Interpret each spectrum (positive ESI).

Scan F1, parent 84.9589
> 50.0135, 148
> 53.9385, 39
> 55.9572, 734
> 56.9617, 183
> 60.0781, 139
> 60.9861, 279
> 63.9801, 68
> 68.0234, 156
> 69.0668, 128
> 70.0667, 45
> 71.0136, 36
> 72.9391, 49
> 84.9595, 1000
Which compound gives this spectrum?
Likely inorganic or metal-containing ion. Estimated probability 0.80. RT = 23.8 min

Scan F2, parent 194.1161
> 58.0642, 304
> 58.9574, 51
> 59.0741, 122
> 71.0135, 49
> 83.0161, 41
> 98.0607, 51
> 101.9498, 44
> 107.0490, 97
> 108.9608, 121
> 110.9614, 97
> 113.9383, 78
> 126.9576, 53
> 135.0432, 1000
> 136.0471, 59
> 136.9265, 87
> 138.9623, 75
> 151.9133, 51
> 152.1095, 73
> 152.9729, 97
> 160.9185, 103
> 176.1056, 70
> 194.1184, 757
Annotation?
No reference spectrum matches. No formula scored well. Small ions: 98.0607 C5H8NO+, 58.0642 C3H8N+. RT = 24.2 min

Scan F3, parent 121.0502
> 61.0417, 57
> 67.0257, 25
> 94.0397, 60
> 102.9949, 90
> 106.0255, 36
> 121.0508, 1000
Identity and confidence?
Ion formula probably C4H9O4+. RT = 24.7 min

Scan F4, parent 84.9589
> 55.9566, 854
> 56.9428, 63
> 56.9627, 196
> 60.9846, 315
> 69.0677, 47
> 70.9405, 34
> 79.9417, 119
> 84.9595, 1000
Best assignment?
Likely inorganic or metal-containing ion. Estimated probability 0.80. RT = 24.9 min

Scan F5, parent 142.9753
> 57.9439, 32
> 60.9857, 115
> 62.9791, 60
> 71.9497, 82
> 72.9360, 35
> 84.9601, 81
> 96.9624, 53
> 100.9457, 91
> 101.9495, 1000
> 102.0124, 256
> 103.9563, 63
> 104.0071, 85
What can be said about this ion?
Likely inorganic or metal-containing ion. Estimated probability 0.80. RT = 25.2 min

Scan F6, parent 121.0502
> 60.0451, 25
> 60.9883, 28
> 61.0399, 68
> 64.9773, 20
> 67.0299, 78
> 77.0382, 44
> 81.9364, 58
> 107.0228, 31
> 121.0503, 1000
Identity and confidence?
Ion formula probably C4H9O4+. RT = 26.2 min

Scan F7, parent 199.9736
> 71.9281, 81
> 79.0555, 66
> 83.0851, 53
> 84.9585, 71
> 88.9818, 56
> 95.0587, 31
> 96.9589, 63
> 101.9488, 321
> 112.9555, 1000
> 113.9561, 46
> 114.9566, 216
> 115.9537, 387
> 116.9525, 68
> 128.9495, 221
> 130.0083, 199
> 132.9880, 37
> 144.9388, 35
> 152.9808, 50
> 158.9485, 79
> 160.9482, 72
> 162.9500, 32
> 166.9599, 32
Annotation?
Likely inorganic or metal-containing ion. Estimated probability 0.80. RT = 27.2 min

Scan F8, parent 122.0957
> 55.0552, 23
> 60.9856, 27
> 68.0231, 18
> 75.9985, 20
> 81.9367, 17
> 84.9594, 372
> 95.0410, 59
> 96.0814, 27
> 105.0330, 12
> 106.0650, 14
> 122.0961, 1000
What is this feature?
Ion formula probably C8H12N+. RT = 27.3 min

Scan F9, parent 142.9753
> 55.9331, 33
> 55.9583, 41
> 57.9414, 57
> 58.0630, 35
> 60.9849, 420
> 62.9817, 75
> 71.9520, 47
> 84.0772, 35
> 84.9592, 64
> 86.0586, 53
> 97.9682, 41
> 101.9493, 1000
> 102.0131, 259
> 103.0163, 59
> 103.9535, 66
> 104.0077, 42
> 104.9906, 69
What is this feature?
Likely inorganic or metal-containing ion. Estimated probability 0.80. RT = 28.4 min

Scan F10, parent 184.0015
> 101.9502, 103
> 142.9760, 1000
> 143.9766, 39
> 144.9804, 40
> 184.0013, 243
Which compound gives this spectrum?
Likely inorganic or metal-containing ion. Estimated probability 0.80. RT = 29.8 min

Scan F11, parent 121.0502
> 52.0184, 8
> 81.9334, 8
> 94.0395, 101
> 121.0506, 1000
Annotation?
Ion formula probably C4H9O4+. RT = 30.0 min

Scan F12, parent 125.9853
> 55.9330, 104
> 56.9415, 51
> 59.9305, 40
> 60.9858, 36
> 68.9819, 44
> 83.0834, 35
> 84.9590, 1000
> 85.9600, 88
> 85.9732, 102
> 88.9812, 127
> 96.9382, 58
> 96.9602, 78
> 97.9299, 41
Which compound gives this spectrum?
Likely inorganic or metal-containing ion. Estimated probability 0.80. RT = 30.5 min

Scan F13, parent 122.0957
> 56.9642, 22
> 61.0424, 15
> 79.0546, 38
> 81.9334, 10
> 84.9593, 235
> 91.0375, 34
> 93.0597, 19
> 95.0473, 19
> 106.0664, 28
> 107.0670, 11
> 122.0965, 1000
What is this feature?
Ion formula probably C8H12N+. RT = 31.0 min

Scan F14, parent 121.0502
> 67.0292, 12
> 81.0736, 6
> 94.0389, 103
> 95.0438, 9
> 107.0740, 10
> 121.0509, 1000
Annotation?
Likely formula C5H4N4 ([M+H]+, ion C5H5N4+). Estimated probability 0.90. RT = 31.6 min.
Structure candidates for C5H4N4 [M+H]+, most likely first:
  0.16 Purine, c1ncc2nc[nH]c2n1
  0.04 1H-pyrrolo[2,3-d]imidazol-5-imine, N=C1C=c2[nH]cnc2=N1
  0.80 something else
Peak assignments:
  67.0292 C3H3N2+ loss of C2H2N2
  94.0389 C4H4N3+ loss of HCN
  121.0509 C5H5N4+ precursor

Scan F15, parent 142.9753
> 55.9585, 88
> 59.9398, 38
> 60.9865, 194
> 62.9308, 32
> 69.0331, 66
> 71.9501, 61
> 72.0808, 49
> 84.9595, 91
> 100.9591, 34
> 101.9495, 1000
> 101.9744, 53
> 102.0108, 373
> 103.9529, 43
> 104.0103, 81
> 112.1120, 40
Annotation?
Likely inorganic or metal-containing ion. Estimated probability 0.80. RT = 31.6 min

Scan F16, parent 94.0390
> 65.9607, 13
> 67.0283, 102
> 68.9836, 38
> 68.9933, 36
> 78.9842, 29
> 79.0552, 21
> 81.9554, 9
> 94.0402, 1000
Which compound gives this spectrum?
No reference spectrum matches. No formula scored well. Neutral losses: HCN to 67.0283. Small ions: 67.0283 C3H3N2+. RT = 31.9 min

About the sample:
Organism listed for the study: Homo sapiens
Mass spectrometer: 6545 Q-TOF LC/MS
Project: Metabolomics Workbench ST001610 - GNPS Control (DMSO 0.1%; v/v) and 10 uM DRB18 treated A549 lung cancer cells in vitro for 48 hours
